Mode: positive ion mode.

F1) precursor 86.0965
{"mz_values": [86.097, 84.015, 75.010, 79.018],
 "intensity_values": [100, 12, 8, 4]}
Ion formula C5H12N+; adduct and structure open. Retention time: 17 s.

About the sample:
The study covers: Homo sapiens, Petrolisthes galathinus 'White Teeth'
Instrument: Q Exactive
Study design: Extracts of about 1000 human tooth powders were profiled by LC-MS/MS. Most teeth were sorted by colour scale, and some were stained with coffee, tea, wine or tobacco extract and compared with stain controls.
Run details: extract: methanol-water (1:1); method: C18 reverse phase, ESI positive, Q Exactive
Title: phase2 1000 teeth
Repository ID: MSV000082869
